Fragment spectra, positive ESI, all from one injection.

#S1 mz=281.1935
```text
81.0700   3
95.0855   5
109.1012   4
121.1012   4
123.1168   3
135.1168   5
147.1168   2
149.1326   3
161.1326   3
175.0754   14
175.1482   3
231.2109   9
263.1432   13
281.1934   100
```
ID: Small ions: 161.1326 C12H17+, 149.1326 C11H17+, 147.1168 C11H15+, 135.1168 C10H15+, 123.1168 C9H15+, 121.1012 C9H13+, 109.1012 C8H13+, 95.0855 C7H11+, 81.0700 C6H9+. Retention time: 10.4 min.

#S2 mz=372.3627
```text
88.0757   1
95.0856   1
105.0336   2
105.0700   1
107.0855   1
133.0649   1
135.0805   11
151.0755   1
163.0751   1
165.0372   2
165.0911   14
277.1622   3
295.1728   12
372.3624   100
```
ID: Small ions: 165.0911 C10H13O2+, 151.0755 C9H11O2+, 135.0805 C9H11O+, 107.0855 C8H11+, 105.0700 C8H9+, 95.0856 C7H11+, 88.0757 C4H10NO+. Retention time: 10.4 min.

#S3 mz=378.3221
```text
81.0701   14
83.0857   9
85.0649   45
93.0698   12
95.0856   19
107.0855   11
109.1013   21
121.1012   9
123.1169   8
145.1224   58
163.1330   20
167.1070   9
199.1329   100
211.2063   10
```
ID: Ranked ion formulas (unconfirmed): C20H44NO5+, score 0.65. If C20H44NO5+: main product ions: 199.1329 C11H19O3+, 167.1070 C10H15O2+, 163.1330 C8H19O3+, 145.1224 C8H17O2+, 123.1169 C9H15+, 121.1012 C9H13+, 109.1013 C8H13+, 107.0855 C8H11+, 95.0856 C7H11+, 93.0698 C7H9+, 85.0649 C5H9O+, 83.0857 C6H11+, 81.0701 C6H9+. Retention time: 10.4 min.

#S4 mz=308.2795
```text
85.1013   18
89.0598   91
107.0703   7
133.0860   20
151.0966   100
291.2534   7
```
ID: [M+NH4]+ of C16H34O4; a weak lead is 2-[2-(2-decoxyethoxy)ethoxy]ethanol, CCCCCCCCCCOCCOCCOCCO or something close to it. Likely class: Organooxygen compounds. Retention time: 10.4 min.
Chance of each structure for C16H34O4 [M+NH4]+: 2-[2-(2-decoxyethoxy)ethoxy]ethanol, CCCCCCCCCCOCCOCCOCCO 0.56; 2-[2-[2-(8-methylnonoxy)ethoxy]ethoxy]ethanol, CC(C)CCCCCCCOCCOCCOCCO 0.11; not listed 0.33
Peak formulas, by exact mass: 291.2534 C16H35O4+ loss of NH3; 151.0966 C6H15O4+; 107.0703 C4H11O3+; 85.1013 C6H13+

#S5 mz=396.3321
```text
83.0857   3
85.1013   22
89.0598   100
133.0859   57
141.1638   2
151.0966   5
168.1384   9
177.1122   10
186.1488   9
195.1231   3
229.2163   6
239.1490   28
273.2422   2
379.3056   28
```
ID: [M+NH4]+ of C20H42O6; a weak lead is 2-[2-[2-[2-(2-decoxyethoxy)ethoxy]ethoxy]ethoxy]ethanol, CCCCCCCCCCOCCOCCOCCOCCOCCO or something close to it. Retention time: 10.4 min.
Chance of each structure for C20H42O6 [M+NH4]+: 2-[2-[2-[2-(2-decoxyethoxy)ethoxy]ethoxy]ethoxy]ethanol, CCCCCCCCCCOCCOCCOCCOCCOCCO 0.51; CCCCC(C)CCCCOCCOCCOCCOCCOCCO 0.06; CCCCCCC(C)CCOCCOCCOCCOCCOCCO 0.05; CC(C)CCCCCCCOCCOCCOCCOCCOCCO 0.04; CCCCCC(C)CCCOCCOCCOCCOCCOCCO 0.04; not listed 0.30
Peak formulas, by exact mass: 379.3056 C20H43O6+ loss of NH3; 239.1490 C10H23O6+; 186.1488 C10H20NO2+; 177.1122 C8H17O4+; 168.1384 C10H18NO+; 151.0966 C6H15O4+; 133.0859 C6H13O3+; 89.0598 C4H9O2+; 85.1013 C6H13+

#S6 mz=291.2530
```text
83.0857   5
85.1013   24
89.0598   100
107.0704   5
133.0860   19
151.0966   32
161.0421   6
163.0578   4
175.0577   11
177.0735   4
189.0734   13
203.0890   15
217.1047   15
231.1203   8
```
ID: [M+H]+ of C16H34O4; a weak lead is 2-[2-(2-decoxyethoxy)ethoxy]ethanol, CCCCCCCCCCOCCOCCOCCO or something close to it. Likely class: Organooxygen compounds. Retention time: 10.4 min.
Chance of each structure for C16H34O4 [M+H]+: 2-[2-(2-decoxyethoxy)ethoxy]ethanol, CCCCCCCCCCOCCOCCOCCO 0.55; 2-[2-[2-(8-methylnonoxy)ethoxy]ethoxy]ethanol, CC(C)CCCCCCCOCCOCCOCCO 0.07; 2-[2-[2-(3-methylnonoxy)ethoxy]ethoxy]ethanol, CCCCCCC(C)CCOCCOCCOCCO 0.03; 2-[2-[2-(7-methylnonoxy)ethoxy]ethoxy]ethanol, CCC(C)CCCCCCOCCOCCOCCO 0.03; not listed 0.32
Peak formulas, by exact mass: 151.0966 C6H15O4+; 107.0704 C4H11O3+; 85.1013 C6H13+; 83.0857 C6H11+

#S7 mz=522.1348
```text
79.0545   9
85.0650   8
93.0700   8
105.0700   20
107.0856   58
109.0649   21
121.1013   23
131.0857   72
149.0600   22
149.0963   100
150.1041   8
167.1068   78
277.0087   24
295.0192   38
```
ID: Small ions: 167.1068 C10H15O2+, 149.0963 C10H13O+, 131.0857 C10H11+, 121.1013 C9H13+, 109.0649 C7H9O+, 107.0856 C8H11+, 105.0700 C8H9+, 93.0700 C7H9+, 85.0650 C5H9O+, 79.0545 C6H7+. Ranked ion formulas (unconfirmed): C18H30NNaO13P+, score 0.24. Retention time: 10.5 min.

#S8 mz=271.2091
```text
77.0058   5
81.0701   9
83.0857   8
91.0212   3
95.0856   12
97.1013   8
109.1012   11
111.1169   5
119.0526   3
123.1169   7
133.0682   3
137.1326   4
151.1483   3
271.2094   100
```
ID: Ion C16H31OS+, likely [M+H]+ of C16H30OS; structure open. Retention time: 10.5 min.
Peak formulas, by exact mass: 271.2094 precursor; 151.1483 C11H19+; 137.1326 C10H17+; 133.0682 C6H13OS+; 123.1169 C9H15+; 119.0526 C5H11OS+; 111.1169 C8H15+; 109.1012 C8H13+; 97.1013 C7H13+; 95.0856 C7H11+; 91.0212 C3H7OS+; 83.0857 C6H11+; 81.0701 C6H9+; 77.0058 C2H5OS+

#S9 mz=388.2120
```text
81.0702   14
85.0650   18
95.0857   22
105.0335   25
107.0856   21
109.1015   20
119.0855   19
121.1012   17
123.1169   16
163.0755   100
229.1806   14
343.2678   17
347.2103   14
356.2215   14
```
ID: Ion C22H30NO5+, likely [M+NH4]+ of C22H26O5; structure open. Retention time: 10.5 min.
Chance of each structure for C22H26O5 [M+NH4]+: CC1(C)CCCC2(C)C1C(OC(=O)c1ccccc1)C=C(C=O)C2(O)C=O 0.15; not listed 0.85
Peak formulas, by exact mass: 347.2103 C20H29NO4+•; 229.1806 C13H25O3+; 163.0755 C10H11O2+; 123.1169 C9H15+; 121.1012 C9H13+; 119.0855 C9H11+; 109.1015 C8H13+; 107.0856 C8H11+; 105.0335 C7H5O+; 95.0857 C7H11+; 85.0650 C5H9O+; 81.0702 C6H9+

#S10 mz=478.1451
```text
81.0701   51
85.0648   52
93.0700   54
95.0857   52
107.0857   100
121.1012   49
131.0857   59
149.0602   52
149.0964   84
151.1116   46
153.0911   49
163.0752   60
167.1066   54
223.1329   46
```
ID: Small ions: 153.0911 C9H13O2+, 151.1116 C10H15O+, 149.0964 C10H13O+, 131.0857 C10H11+, 121.1012 C9H13+, 107.0857 C8H11+, 95.0857 C7H11+, 93.0700 C7H9+, 85.0648 C5H9O+, 81.0701 C6H9+. Ranked ion formulas (unconfirmed): C17H30NNaO11P+, score 0.11. Retention time: 10.6 min.

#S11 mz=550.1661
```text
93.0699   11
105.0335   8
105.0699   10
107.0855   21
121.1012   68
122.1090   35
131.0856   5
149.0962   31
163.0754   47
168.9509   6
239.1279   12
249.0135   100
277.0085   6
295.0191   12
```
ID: Small ions: 149.0962 C10H13O+, 131.0856 C10H11+, 121.1012 C9H13+, 107.0855 C8H11+, 105.0699 C8H9+, 93.0699 C7H9+. Ranked ion formulas (unconfirmed): C28H33KNO6S+, score 0.10. Retention time: 10.6 min.

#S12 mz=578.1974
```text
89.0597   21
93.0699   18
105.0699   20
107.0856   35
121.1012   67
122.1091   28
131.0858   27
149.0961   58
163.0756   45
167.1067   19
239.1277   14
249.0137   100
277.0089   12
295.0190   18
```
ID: Small ions: 167.1067 C10H15O2+, 149.0961 C10H13O+, 131.0858 C10H11+, 121.1012 C9H13+, 107.0856 C8H11+, 105.0699 C8H9+, 93.0699 C7H9+, 89.0597 C4H9O2+. Commonly read as 89.0597 (polyethylene glycol unit), though other structures fit. Ranked ion formulas (unconfirmed): C22H38NNaO13P+, score 0.25. Retention time: 10.6 min.

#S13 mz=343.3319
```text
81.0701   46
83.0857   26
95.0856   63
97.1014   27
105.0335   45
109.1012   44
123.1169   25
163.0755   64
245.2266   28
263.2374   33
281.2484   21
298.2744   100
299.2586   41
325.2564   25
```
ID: Mass differences fit C2H7N to 298.2744. Small ions: 123.1169 C9H15+, 109.1012 C8H13+, 97.1014 C7H13+, 95.0856 C7H11+, 83.0857 C6H11+, 81.0701 C6H9+. Ranked ion formulas (unconfirmed): C20H43N2O2+, score 0.32. Retention time: 10.6 min.

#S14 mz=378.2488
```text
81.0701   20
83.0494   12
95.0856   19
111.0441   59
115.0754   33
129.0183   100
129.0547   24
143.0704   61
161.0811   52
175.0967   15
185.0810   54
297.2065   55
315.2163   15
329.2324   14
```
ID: [M+NH4]+ of C18H32O7; best candidate, uncertain: Tributyl citrate, CCCCOC(=O)CC(O)(CC(=O)OCCCC)C(=O)OCCCC. Likely class: Carboxylic acids and derivatives. Retention time: 10.6 min.
Chance of each structure for C18H32O7 [M+NH4]+: Tributyl citrate, CCCCOC(=O)CC(O)(CC(=O)OCCCC)C(=O)OCCCC 0.57; tris(2-methylpropyl) 2-hydroxypropane-1,2,3-tricarboxylate, CC(C)COC(=O)CC(O)(CC(=O)OCC(C)C)C(=O)OCC(C)C 0.10; CCCCOC(=O)CC(O)(CC(=O)OCC(C)C)C(=O)OCC(C)C 0.04; not listed 0.29
Peak formulas, by exact mass: 315.2163 C17H31O5+ loss of CH5NO2; 297.2065 C17H29O4+ loss of CH7NO3; 185.0810 C9H13O4+; 175.0967 C8H15O4+; 161.0811 C7H13O4+; 143.0704 C7H11O3+; 129.0547 C6H9O3+; 129.0183 C5H5O4+; 115.0754 C6H11O2+; 111.0441 C6H7O2+; 95.0856 C7H11+; 83.0494 C5H7O+; 81.0701 C6H9+

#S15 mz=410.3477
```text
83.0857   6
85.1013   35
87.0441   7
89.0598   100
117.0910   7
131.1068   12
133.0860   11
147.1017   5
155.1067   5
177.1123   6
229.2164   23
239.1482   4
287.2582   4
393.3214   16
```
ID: [M+NH4]+ of C21H44O6; a weak lead is 2-[2-[2-[2-(2-undecoxyethoxy)ethoxy]ethoxy]ethoxy]ethanol, CCCCCCCCCCCOCCOCCOCCOCCOCCO or something close to it. Likely class: Organooxygen compounds. Retention time: 10.6 min.
Peak formulas, by exact mass: 393.3214 C21H45O6+ loss of NH3; 239.1482 C10H23O6+; 155.1067 C9H15O2+; 147.1017 C7H15O3+; 131.1068 C7H15O2+; 117.0910 C6H13O2+; 87.0441 C4H7O2+; 85.1013 C6H13+; 83.0857 C6H11+

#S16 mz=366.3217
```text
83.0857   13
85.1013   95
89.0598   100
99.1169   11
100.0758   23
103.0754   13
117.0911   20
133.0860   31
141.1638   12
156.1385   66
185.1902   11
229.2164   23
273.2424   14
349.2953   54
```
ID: Mass differences fit NH3 to 349.2953. Small ions: 156.1385 C9H18NO+, 141.1638 C10H21+, 133.0860 C6H13O3+, 117.0911 C6H13O2+, 103.0754 C5H11O2+, 100.0758 C5H10NO+, 99.1169 C7H15+, 89.0598 C4H9O2+, 85.1013 C6H13+, 83.0857 C6H11+. Commonly read as 133.0860 (polyethylene glycol unit), 89.0598 (polyethylene glycol unit), though other structures fit. Retention time: 10.7 min.

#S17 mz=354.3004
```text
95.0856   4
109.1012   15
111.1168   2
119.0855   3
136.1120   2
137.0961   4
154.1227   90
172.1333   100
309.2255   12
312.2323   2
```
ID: [M+H]+ of C21H39NO3; a weak lead is 2-[1-[(dodecanoylamino)methyl]cyclohexyl]acetic acid, CCCCCCCCCCCC(=O)NCC1(CC(=O)O)CCCCC1 or something close to it. Retention time: 10.7 min.
Chance of each structure for C21H39NO3 [M+H]+: 2-[1-[(dodecanoylamino)methyl]cyclohexyl]acetic acid, CCCCCCCCCCCC(=O)NCC1(CC(=O)O)CCCCC1 0.50; not listed 0.50
Peak formulas, by exact mass: 172.1333 C9H18NO2+; 154.1227 C9H16NO+; 137.0961 C9H13O+; 109.1012 C8H13+; 95.0856 C7H11+

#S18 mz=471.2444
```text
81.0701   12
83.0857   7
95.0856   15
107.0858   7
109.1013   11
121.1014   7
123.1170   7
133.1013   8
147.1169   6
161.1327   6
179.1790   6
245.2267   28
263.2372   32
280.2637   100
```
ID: Small ions: 161.1327 C12H17+, 147.1169 C11H15+, 133.1013 C10H13+, 123.1170 C9H15+, 121.1014 C9H13+, 109.1013 C8H13+, 107.0858 C8H11+, 95.0856 C7H11+, 83.0857 C6H11+, 81.0701 C6H9+. Ranked ion formulas (unconfirmed): C21H35N4O8+, score 0.13. Retention time: 10.7 min.

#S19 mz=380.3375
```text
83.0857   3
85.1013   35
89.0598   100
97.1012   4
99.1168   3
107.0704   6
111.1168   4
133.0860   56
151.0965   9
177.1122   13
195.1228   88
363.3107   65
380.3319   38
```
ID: Likely 3,6,9,12-Tetraoxatetracosan-1-ol, CCCCCCCCCCCCOCCOCCOCCOCCO or a close isomer (C20H42O5, [M+NH4]+). Likely class: Organooxygen compounds. Retention time: 10.7 min.
Chance of each structure for C20H42O5 [M+NH4]+: 3,6,9,12-Tetraoxatetracosan-1-ol, CCCCCCCCCCCCOCCOCCOCCOCCO 0.83; 2-[2-[2-[2-(3-methylundecoxy)ethoxy]ethoxy]ethoxy]ethanol, CCCCCCCCC(C)CCOCCOCCOCCOCCO 0.06; not listed 0.11
Peak formulas, by exact mass: 363.3107 C20H43O5+ loss of NH3; 195.1228 C8H19O5+; 151.0965 C6H15O4+; 107.0704 C4H11O3+; 97.1012 C7H13+; 85.1013 C6H13+

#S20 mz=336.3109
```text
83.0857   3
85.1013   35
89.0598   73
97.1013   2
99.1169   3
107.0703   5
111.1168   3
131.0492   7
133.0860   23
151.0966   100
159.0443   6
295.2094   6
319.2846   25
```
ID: Likely Triethylene Glycol Monododecyl Ether, CCCCCCCCCCCCOCCOCCOCCO or a close isomer (C18H38O4, [M+NH4]+). Likely class: Organooxygen compounds. Retention time: 10.7 min.
Chance of each structure for C18H38O4 [M+NH4]+: Triethylene Glycol Monododecyl Ether, CCCCCCCCCCCCOCCOCCOCCO 0.72; 2-[2-[2-(10-methylundecoxy)ethoxy]ethoxy]ethanol, CC(C)CCCCCCCCCOCCOCCOCCO 0.06; 2-[2-[2-(3-methylundecoxy)ethoxy]ethoxy]ethanol, CCCCCCCCC(C)CCOCCOCCOCCO 0.05; 2-[2-[2-(9-methylundecoxy)ethoxy]ethoxy]ethanol, CCC(C)CCCCCCCCOCCOCCOCCO 0.04; 2-[2-[2-(5-methylundecoxy)ethoxy]ethoxy]ethanol, CCCCCCC(C)CCCCOCCOCCOCCO 0.03; not listed 0.10
Peak formulas, by exact mass: 319.2846 C18H39O4+ loss of NH3; 151.0966 C6H15O4+; 107.0703 C4H11O3+; 85.1013 C6H13+

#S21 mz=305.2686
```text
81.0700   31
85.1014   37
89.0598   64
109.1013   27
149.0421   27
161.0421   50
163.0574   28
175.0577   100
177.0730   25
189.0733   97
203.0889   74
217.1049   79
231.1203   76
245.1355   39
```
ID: Ion C17H37O4+, likely [M+H]+ of C17H36O4; structure open. Retention time: 10.8 min.

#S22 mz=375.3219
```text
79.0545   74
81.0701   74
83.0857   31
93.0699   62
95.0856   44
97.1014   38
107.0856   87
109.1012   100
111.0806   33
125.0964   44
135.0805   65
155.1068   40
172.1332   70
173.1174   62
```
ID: Ion formula probably C20H43N2O4+. Another ion of the same compound would help confirm this. Retention time: 10.8 min.
Peak formulas, by exact mass: 173.1174 C9H17O3+; 172.1332 C9H18NO2+; 155.1068 C9H15O2+; 135.0805 C9H11O+; 125.0964 C8H13O+; 111.0806 C7H11O+; 109.1012 C8H13+; 107.0856 C8H11+; 97.1014 C7H13+; 95.0856 C7H11+; 93.0699 C7H9+; 83.0857 C6H11+; 81.0701 C6H9+; 79.0545 C6H7+

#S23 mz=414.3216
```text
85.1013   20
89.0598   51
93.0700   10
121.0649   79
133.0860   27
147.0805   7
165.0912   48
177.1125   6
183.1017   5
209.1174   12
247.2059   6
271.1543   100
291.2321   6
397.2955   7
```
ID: Ion C23H44NO5+, likely [M+NH4]+ of C23H40O5; structure open. Retention time: 10.8 min.
Chance of each structure for C23H40O5 [M+NH4]+: CCCCCCC(C)(C)c1ccc(OCCOCCOCCOCCO)cc1 0.30; not listed 0.70
Peak formulas, by exact mass: 397.2955 C23H41O5+ loss of NH3; 271.1543 C14H23O5+; 209.1174 C12H17O3+; 183.1017 C10H15O3+; 165.0912 C10H13O2+; 147.0805 C10H11O+; 121.0649 C8H9O+; 93.0700 C7H9+; 85.1013 C6H13+

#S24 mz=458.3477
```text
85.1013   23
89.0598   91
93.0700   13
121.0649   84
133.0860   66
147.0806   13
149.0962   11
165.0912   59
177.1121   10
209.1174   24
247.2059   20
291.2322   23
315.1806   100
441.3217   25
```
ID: [M+NH4]+ of C25H44O6; a weak lead is CCCCCCCCCc1ccc(OCCOCCOCCOCCOCCO)cc1 or something close to it. Likely class: Benzene and substituted derivatives. Retention time: 10.8 min.
Chance of each structure for C25H44O6 [M+NH4]+: CCCCCCC(C)(C)c1ccc(OCCOCCOCCOCCOCCO)cc1 0.28; CCCCCCCCCc1ccc(OCCOCCOCCOCCOCCO)cc1 0.14; not listed 0.58
Peak formulas, by exact mass: 441.3217 C25H45O6+ loss of NH3; 315.1806 C16H27O6+; 247.2059 C17H27O+; 209.1174 C12H17O3+; 165.0912 C10H13O2+; 149.0962 C10H13O+; 147.0806 C10H11O+; 121.0649 C8H9O+; 93.0700 C7H9+; 85.1013 C6H13+

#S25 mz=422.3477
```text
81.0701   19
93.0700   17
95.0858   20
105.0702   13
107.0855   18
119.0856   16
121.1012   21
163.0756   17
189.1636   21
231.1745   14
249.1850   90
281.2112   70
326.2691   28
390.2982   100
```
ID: Ion formula probably C22H48NO6+. A better scan would help confirm this. Retention time: 10.8 min.
Peak formulas, by exact mass: 326.2691 C19H36NO3+ loss of C3H12O3; 231.1745 C16H23O+; 189.1636 C14H21+; 163.0756 C10H11O2+; 121.1012 C9H13+; 119.0856 C9H11+; 107.0855 C8H11+; 105.0702 C8H9+; 95.0858 C7H11+; 93.0700 C7H9+; 81.0701 C6H9+

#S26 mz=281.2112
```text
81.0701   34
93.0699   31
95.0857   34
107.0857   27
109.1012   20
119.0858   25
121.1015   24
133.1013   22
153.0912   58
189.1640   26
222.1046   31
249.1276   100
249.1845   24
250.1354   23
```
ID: Ion formula C17H29O3+; adduct and structure open. Retention time: 10.8 min.
Peak formulas, by exact mass: 249.1845 C16H25O2+ loss of CH4O; 189.1640 C14H21+ loss of C3H8O3; 153.0912 C9H13O2+; 133.1013 C10H13+; 121.1015 C9H13+; 119.0858 C9H11+; 109.1012 C8H13+; 107.0857 C8H11+; 95.0857 C7H11+; 93.0699 C7H9+; 81.0701 C6H9+

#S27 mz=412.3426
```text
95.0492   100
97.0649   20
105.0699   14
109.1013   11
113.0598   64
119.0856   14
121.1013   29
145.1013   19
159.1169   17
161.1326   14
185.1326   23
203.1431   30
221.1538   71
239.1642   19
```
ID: Ion C24H46NO4+, likely [M+NH4]+ of C24H42O4; structure open. Retention time: 10.9 min.
Peak formulas, by exact mass: 239.1642 C14H23O3+; 221.1538 C14H21O2+; 203.1431 C14H19O+; 185.1326 C14H17+; 161.1326 C12H17+; 159.1169 C12H15+; 145.1013 C11H13+; 121.1013 C9H13+; 119.0856 C9H11+; 113.0598 C6H9O2+; 109.1013 C8H13+; 105.0699 C8H9+; 97.0649 C6H9O+; 95.0492 C6H7O+

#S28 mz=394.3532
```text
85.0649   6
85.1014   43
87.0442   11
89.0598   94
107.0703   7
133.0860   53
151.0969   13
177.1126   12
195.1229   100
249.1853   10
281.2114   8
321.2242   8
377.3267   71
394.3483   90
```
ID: Mass differences fit NH3 to 377.3267. Small ions: 151.0969 C6H15O4+, 133.0860 C6H13O3+, 107.0703 C4H11O3+, 89.0598 C4H9O2+, 87.0442 C4H7O2+, 85.1014 C6H13+, 85.0649 C5H9O+. Commonly read as 133.0860 (polyethylene glycol unit), 89.0598 (polyethylene glycol unit), though other structures fit. Retention time: 10.9 min.

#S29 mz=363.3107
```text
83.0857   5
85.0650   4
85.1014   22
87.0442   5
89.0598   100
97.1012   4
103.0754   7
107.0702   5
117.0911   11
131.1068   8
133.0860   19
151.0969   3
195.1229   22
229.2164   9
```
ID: [M+H]+ of C20H42O5; a weak lead is 3,6,9,12-Tetraoxatetracosan-1-ol, CCCCCCCCCCCCOCCOCCOCCOCCO or something close to it. Likely class: Organooxygen compounds. Retention time: 10.9 min.
Chance of each structure for C20H42O5 [M+H]+: 3,6,9,12-Tetraoxatetracosan-1-ol, CCCCCCCCCCCCOCCOCCOCCOCCO 0.29; 2-[2-[2-[2-(3-methylundecoxy)ethoxy]ethoxy]ethoxy]ethanol, CCCCCCCCC(C)CCOCCOCCOCCOCCO 0.03; not listed 0.68
Peak formulas, by exact mass: 229.2164 C14H29O2+; 195.1229 C8H19O5+; 131.1068 C7H15O2+; 117.0911 C6H13O2+; 107.0702 C4H11O3+; 103.0754 C5H11O2+; 87.0442 C4H7O2+; 85.1014 C6H13+; 83.0857 C6H11+

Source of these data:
Source given for the study: environmental samples
Instrument: Q Exactive
Study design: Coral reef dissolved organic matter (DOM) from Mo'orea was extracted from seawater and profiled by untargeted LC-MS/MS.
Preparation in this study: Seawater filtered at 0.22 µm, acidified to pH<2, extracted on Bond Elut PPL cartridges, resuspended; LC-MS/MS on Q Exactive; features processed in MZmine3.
Method: Q Exactive LC-MS/MS, PPL extract
Material: seawater DOM (PPL extract)
Setting: coral reef, Mo'orea
Title: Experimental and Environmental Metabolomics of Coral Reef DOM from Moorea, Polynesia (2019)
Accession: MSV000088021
